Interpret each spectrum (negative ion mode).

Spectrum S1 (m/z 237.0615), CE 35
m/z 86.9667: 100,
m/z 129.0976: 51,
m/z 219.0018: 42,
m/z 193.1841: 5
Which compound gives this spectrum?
Ion formula probably C8H13O8-. Some main peaks are unassigned, so the spectrum may be mixed. The spectrum may be mixed. Observed at 719 s.

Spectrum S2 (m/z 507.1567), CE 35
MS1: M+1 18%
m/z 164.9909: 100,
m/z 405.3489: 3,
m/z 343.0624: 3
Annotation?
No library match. Formula candidates: C22H29N4O6P2- (score 0.28, explains 75%). Observed at 767 s.

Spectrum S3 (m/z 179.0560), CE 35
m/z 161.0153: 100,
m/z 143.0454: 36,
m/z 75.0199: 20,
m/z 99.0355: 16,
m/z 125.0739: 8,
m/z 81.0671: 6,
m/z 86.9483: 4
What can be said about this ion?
Ion formula probably C6H11O6-. Some main peaks are unassigned, so the spectrum may be mixed. Observed at 825 s.

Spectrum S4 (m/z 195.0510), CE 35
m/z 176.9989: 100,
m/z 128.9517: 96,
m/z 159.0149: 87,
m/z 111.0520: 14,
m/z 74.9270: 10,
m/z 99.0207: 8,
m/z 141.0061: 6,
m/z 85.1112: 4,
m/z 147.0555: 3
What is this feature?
Ion formula probably C6H11O7-. This scan alone may not settle the call. Some main peaks are unassigned, so the spectrum may be mixed. The spectrum may be mixed. Observed at 723 s.

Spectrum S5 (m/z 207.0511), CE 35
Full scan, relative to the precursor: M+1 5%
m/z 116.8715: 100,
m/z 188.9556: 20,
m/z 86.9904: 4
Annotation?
Ion formula probably C7H11O7-. This scan alone may not settle the call. Some main peaks are unassigned, so the spectrum may be mixed. Observed at 774 s.

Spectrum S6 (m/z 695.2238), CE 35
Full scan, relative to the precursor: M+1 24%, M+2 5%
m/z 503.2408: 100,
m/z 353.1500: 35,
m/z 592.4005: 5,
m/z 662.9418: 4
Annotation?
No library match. Formula candidates: C29H45O15P2- (score 0.74, explains 80%). Top candidate: [M-H]- of C29H46O15P2. If C29H45O15P2-: assigned ions: 503.2408 C24H40O9P-, 353.1500 C11H31O8P2-. Observed at 806 s.

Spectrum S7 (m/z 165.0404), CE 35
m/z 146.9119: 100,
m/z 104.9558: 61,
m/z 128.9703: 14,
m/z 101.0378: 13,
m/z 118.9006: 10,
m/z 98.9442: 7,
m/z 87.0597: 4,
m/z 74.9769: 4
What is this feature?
Ion formula probably C5H9O6-. This scan alone may not settle the call. Some main peaks are unassigned, so the spectrum may be mixed. Observed at 736 s.

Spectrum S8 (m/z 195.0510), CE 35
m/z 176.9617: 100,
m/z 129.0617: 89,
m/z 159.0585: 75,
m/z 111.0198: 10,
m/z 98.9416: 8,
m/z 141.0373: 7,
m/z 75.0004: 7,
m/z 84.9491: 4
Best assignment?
Ion formula probably C6H11O7-. This scan alone may not settle the call. Some main peaks are unassigned, so the spectrum may be mixed. Observed at 721 s.

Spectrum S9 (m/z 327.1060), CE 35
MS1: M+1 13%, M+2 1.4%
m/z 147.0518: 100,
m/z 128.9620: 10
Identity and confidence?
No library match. Formula: undetermined. Observed at 729 s.

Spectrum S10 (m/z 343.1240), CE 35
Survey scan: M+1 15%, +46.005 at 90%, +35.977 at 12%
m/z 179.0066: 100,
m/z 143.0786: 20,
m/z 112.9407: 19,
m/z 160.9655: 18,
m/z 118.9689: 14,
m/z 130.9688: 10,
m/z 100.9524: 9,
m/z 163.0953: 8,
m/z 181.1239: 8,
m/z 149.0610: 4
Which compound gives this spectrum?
Ion formula probably C12H23O11-. This scan alone may not settle the call. Some main peaks are unassigned, so the spectrum may be mixed. Observed at 736 s.

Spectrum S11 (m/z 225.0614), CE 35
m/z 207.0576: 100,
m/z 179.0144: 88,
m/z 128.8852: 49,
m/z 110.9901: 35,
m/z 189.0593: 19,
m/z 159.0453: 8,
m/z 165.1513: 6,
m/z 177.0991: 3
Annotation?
Ion formula probably C7H13O8-. This scan alone may not settle the call. Some main peaks are unassigned, so the spectrum may be mixed. The spectrum may be mixed. Observed at 737 s.

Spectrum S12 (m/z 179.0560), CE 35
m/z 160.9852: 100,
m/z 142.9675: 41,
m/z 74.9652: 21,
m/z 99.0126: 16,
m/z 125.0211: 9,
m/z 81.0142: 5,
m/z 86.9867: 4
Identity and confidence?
Ion formula probably C6H11O6-. Some main peaks are unassigned, so the spectrum may be mixed. Observed at 823 s.

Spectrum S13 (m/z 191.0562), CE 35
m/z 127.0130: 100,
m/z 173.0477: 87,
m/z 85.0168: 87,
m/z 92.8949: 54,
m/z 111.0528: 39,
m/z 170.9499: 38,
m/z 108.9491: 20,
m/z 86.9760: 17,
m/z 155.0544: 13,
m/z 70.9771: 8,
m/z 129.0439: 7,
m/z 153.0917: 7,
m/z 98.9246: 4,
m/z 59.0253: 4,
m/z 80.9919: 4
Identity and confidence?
Ion formula probably C7H11O6-. This scan alone may not settle the call. Some main peaks are unassigned, so the spectrum may be mixed. The spectrum may be mixed. Observed at 802 s.

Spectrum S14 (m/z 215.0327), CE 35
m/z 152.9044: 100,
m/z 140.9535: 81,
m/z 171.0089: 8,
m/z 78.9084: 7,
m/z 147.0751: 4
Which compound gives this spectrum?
Ion formula probably C5H12O7P-. Some main peaks are unassigned, so the spectrum may be mixed. Observed at 702 s.

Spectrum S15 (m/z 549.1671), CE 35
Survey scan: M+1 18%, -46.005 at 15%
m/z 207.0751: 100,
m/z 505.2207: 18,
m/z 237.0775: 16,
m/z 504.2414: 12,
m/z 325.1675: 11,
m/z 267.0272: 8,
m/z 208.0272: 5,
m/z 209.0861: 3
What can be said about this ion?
Ion formula probably C19H33O18-. This scan alone may not settle the call. Some main peaks are unassigned, so the spectrum may be mixed. Observed at 772 s.

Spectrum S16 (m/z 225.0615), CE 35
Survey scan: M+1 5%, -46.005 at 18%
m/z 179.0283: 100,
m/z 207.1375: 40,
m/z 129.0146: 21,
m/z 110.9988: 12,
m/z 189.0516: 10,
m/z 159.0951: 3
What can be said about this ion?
Ion formula probably C7H13O8-. Some main peaks are unassigned, so the spectrum may be mixed. Observed at 733 s.

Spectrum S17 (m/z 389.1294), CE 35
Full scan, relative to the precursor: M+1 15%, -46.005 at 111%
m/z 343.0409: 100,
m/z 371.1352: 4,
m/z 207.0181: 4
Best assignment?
Ion formula probably C13H25O13-. Another ion of the same compound would help confirm this. Some main peaks are unassigned, so the spectrum may be mixed. Observed at 743 s.

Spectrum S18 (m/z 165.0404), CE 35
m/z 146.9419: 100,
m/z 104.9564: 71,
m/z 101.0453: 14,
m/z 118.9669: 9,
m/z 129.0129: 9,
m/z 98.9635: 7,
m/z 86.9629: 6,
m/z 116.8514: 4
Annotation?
Ion formula probably C5H9O6-. Some main peaks are unassigned, so the spectrum may be mixed. Observed at 734 s.

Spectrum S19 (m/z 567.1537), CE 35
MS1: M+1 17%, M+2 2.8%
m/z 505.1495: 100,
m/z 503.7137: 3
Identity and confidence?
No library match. Formula candidates: C28H28N2O9P- (score 0.43, explains 76%). Observed at 762 s.

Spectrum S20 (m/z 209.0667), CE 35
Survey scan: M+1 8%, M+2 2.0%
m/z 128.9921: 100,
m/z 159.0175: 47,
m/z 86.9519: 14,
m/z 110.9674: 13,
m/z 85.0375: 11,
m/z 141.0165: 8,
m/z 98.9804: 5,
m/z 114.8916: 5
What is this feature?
Ion formula probably C7H13O7-. Another ion of the same compound would help confirm this. Some main peaks are unassigned, so the spectrum may be mixed. Observed at 831 s.

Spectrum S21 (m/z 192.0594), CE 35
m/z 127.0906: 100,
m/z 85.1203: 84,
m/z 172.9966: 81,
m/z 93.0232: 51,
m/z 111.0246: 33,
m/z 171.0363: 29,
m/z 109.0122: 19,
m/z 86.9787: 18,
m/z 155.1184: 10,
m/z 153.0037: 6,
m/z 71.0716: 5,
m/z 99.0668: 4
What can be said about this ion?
Ion formula probably C7H11O6-. What was isolated is the M+1 isotope of that ion. The spectrum may be mixed. Observed at 814 s.

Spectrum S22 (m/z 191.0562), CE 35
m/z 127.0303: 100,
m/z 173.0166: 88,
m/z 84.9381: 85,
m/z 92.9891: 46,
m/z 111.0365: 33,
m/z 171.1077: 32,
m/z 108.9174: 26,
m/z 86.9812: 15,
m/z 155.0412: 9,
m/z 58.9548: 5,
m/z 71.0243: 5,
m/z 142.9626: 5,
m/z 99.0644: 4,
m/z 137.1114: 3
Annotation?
Ion formula probably C7H11O6-. Some main peaks are unassigned, so the spectrum may be mixed. The spectrum may be mixed. Observed at 803 s.

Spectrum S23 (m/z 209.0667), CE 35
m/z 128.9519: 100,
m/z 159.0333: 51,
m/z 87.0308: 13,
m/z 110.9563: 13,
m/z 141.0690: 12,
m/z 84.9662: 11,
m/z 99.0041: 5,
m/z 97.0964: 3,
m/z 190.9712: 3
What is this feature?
Ion formula probably C7H13O7-. This scan alone may not settle the call. Some main peaks are unassigned, so the spectrum may be mixed. The spectrum may be mixed. Observed at 830 s.

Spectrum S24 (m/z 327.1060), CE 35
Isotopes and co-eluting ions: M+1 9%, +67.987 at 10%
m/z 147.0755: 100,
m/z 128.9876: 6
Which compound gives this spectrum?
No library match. Formula: undetermined. Observed at 726 s.

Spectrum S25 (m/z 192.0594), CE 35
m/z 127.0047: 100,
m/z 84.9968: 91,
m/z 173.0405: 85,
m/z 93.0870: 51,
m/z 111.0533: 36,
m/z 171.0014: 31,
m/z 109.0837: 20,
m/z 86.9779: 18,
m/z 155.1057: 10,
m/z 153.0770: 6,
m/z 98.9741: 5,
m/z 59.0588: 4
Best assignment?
Ion formula probably C7H11O6-. What was isolated is the M+1 isotope of that ion. The spectrum may be mixed. Observed at 812 s.

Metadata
Listed for the study as a whole: Petroselinum crispum, blank sample
Instrument: LTQ-FT (Thermo Fisher Scientific)
Sample: cultivar: Paramount; treatment: greenhouse grown, 15N labeled; tissue: shoot; organism: Petroselinum crispum
Project: LC-MS analysis of parsley
